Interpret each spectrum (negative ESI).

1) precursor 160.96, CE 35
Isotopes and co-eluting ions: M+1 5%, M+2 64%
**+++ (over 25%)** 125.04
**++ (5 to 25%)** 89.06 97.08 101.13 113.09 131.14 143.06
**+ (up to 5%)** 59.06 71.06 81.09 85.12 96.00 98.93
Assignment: Tentative composition C6H3Cl2O-. This scan alone may not settle the call. Eluted at 41.4 min.

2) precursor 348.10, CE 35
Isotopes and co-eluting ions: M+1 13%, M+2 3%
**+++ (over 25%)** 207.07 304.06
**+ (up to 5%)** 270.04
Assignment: Tentative composition C16H18N3O4S-. This scan alone may not settle the call. Eluted at 41.4 min.

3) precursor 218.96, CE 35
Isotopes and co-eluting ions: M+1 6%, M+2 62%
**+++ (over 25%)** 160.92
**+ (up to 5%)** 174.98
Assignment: Ion formula C8H5Cl2O3-; adduct and structure open. This scan alone may not settle the call. Eluted at 41.4 min.

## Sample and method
Listed for the study as a whole: Jatropha curcas, blank sample
Acquired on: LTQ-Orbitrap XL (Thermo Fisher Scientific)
Run details: dev stage: stage 2; isolate: KDRI2022_SE15_JC0002; tissue: fruit; organism: Jatropha curcas
Project: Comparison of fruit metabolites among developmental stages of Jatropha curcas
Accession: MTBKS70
